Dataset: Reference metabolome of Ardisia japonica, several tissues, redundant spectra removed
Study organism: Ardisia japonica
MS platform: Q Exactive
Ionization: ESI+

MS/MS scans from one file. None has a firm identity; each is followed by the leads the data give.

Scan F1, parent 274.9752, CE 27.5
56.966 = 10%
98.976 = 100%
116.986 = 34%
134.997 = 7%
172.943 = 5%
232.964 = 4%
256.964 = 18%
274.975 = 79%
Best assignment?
Reads as inorganic or metal-containing ion. Confidence 0.80.

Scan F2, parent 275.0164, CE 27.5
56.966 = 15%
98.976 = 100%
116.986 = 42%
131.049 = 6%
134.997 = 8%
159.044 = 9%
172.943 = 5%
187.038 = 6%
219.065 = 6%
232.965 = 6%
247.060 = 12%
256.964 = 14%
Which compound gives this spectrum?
Reads as inorganic or metal-containing ion. Confidence 0.80.

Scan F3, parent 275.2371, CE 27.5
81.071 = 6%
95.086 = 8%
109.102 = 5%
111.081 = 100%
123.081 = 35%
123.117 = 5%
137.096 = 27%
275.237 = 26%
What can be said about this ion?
Fragment formulas: 137.096 C9H13O+, 123.117 C9H15+, 123.081 C8H11O+, 111.081 C7H11O+, 95.086 C7H11+, 81.071 C6H9+. C19H31O+; most likely C19H30O as [M+H]+. No structure assigned. Confidence 0.88.
Chance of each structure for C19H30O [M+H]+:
C=C1C(=O)CCC2C1(C)CCC1C(C)(C)CCCC12C 0.18
CCC1=C2CCC3C(C)(C)CCCC3(C)C2CCC1=O 0.08
CC(=O)C1=CC2(C)CCC3C(C)(C)CCCC3(C)C2C1 0.04
CC(C)C1CCC2(C)CC3=CC(=O)CC3C(C)CCC12 0.04
not listed 0.66

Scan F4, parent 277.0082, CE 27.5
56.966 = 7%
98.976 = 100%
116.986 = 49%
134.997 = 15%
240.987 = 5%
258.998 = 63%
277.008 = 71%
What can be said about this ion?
Reads as calcium adduct ion (CaC4H13O11+). Confidence 0.66.

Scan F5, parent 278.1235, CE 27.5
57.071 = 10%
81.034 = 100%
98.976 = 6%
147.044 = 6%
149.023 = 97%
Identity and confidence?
Main product ions: 149.023 C8H5O3+, 81.034 C5H5O+. Ion formula probably C11H20NO7+. Confidence 0.81.

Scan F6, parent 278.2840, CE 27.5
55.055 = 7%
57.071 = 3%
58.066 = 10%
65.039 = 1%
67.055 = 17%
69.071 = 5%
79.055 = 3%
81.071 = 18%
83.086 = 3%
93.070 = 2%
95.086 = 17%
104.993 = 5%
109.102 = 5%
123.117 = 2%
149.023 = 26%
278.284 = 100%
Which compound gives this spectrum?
Fragment formulas: 95.086 C7H11+, 81.071 C6H9+, 67.055 C5H7+. C19H36N+; most likely C19H35N as [M+H]+. No structure assigned. Confidence 0.90.

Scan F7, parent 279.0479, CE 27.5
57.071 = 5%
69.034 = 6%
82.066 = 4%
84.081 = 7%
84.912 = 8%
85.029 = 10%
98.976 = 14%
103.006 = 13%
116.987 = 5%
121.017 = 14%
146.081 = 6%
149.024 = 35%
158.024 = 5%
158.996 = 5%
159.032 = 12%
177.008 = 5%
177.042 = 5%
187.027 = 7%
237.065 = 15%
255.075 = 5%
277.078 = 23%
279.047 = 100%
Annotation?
Small ions: 146.081 C6H12NO3+.

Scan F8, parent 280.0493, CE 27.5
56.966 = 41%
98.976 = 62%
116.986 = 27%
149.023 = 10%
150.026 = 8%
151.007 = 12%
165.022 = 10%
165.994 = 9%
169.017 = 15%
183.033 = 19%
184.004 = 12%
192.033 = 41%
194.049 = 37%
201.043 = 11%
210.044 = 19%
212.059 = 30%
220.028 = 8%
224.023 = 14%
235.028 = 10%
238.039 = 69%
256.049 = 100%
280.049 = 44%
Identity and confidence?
Reads as calcium adduct ion (CaC11H14NO5+). Confidence 0.72.

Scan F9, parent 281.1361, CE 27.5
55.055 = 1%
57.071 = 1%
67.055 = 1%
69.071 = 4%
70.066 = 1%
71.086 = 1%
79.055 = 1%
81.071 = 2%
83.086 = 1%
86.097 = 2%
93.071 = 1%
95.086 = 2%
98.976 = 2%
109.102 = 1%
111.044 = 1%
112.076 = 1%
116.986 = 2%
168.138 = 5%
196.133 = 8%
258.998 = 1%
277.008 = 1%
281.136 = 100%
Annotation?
Small ions: 112.076 C6H10NO+, 111.044 C6H7O2+, 109.102 C8H13+, 95.086 C7H11+, 83.086 C6H11+.

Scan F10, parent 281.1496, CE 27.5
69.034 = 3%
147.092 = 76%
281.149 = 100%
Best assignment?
Small ions: 147.092 C9H11N2+. Ranked ion formulas (unconfirmed): C14H21N2O4+, score 0.50. Top candidate: [M+H]+ of C14H20N2O4.

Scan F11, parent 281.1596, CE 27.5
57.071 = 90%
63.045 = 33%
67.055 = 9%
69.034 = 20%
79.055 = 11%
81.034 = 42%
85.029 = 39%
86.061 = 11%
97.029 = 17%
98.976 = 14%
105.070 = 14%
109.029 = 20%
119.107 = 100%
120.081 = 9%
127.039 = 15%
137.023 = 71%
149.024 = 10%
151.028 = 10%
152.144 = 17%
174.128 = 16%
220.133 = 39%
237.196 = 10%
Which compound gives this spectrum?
Mass differences fit C6H10O5 to 119.107. Ion formula probably C12H25O7+. Confidence 0.84.

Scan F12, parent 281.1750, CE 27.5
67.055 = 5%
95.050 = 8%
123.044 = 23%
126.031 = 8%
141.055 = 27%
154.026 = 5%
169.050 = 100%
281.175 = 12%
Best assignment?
Tentatively 2-hydroxy-5-methoxy-3-nonylcyclohexa-2,5-diene-1,4-dione, CCCCCCCCCC1=C(O)C(=O)C=C(OC)C1=O (C16H24O4, [M+H]+). Confidence 0.69.
Chance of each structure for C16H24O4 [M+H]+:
2-hydroxy-5-methoxy-3-nonylcyclohexa-2,5-diene-1,4-dione, CCCCCCCCCC1=C(O)C(=O)C=C(OC)C1=O 0.69
not listed 0.31

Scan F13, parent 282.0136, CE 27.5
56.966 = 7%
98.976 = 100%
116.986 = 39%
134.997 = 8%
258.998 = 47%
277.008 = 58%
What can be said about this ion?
Reads as calcium adduct ion (CaC6H12NO9+). Confidence 0.74.

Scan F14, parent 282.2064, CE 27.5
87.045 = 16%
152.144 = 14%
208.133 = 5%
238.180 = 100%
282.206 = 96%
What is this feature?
Peaks explained: 238.180 C14H24NO2+, 208.133 C12H18NO2+, 152.144 C10H18N+, 87.045 C4H7O2+. Ion formula probably C16H28NO3+. Confidence 0.79.

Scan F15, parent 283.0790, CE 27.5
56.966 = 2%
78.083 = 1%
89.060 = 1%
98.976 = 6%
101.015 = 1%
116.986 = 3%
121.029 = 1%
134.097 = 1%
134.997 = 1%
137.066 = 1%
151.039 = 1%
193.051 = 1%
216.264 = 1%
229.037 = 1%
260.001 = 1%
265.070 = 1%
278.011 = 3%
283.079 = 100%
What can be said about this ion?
Mass differences fit H2O to 265.070.

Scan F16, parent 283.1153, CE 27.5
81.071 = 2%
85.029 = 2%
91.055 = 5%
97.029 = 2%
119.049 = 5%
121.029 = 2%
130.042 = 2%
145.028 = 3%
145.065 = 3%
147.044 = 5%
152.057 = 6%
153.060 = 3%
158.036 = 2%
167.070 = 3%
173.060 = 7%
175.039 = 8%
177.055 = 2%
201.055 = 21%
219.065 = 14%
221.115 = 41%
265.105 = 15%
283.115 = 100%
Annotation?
Mass differences fit H2O to 265.105. Fragment formulas: 265.105 C12H18NaO5+, 221.115 C11H18NaO3+, 173.060 C11H9O2+, 119.049 C8H7O+. Ion formula probably C12H20NaO6+. Confidence 0.82.

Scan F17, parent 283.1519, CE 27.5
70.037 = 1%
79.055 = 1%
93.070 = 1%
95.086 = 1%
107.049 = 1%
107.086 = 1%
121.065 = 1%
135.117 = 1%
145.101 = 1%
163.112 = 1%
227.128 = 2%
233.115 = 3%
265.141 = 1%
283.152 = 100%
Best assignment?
Mass differences fit H2O to 265.141. Small ions: 163.112 C11H15O+, 121.065 C8H9O+, 107.086 C8H11+, 95.086 C7H11+, 93.070 C7H9+. Ranked ion formulas (unconfirmed): C13H24NaO5+, score 0.45.

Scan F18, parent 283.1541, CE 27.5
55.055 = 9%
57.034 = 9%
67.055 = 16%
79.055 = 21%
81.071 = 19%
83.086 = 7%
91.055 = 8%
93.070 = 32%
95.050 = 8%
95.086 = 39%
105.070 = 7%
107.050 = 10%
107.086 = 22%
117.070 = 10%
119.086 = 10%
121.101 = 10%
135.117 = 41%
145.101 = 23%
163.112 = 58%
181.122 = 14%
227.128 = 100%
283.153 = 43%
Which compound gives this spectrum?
C15H23O5+; most likely C15H22O5 as [M+H]+. No structure assigned. Confidence 0.81.

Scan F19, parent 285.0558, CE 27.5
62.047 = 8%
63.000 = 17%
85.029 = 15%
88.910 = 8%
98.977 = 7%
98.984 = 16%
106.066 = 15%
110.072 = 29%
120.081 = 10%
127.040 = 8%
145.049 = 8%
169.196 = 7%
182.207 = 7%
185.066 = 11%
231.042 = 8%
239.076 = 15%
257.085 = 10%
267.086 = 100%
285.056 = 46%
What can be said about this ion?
Small ions: 127.040 C6H7O3+, 120.081 C8H10N+, 85.029 C4H5O2+.

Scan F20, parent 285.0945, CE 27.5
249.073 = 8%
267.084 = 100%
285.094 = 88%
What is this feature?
Mass differences fit H2O to 267.084. Ranked ion formulas (unconfirmed): C11H18NaO7+, score 0.58; C17H17O2S+, score 0.33. Top candidate: [M+Na]+ of C11H18O7.

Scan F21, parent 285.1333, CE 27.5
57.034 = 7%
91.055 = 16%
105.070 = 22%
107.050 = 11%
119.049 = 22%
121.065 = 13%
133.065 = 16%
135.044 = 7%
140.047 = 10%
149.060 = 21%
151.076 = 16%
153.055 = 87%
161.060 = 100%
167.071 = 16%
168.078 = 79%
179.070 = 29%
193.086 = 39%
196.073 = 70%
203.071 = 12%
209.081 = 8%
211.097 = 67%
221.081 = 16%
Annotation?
Mass differences fit C6H12O6 to 105.070. Peaks explained: 211.097 C11H15O4+, 193.086 C11H13O3+, 153.055 C8H9O3+. C14H21O6+; most likely C14H20O6 as [M+H]+. No structure assigned. Confidence 0.90.

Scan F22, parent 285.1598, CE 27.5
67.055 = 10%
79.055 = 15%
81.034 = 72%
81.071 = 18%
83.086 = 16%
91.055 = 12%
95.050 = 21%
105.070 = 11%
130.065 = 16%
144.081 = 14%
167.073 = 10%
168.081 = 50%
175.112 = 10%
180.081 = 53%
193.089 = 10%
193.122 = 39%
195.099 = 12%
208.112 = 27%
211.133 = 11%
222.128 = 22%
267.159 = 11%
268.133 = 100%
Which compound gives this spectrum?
Mass differences fit NH3 to 268.133. C17H21N2O2+; most likely C17H20N2O2 as [M+H]+. No structure assigned. Confidence 0.81.
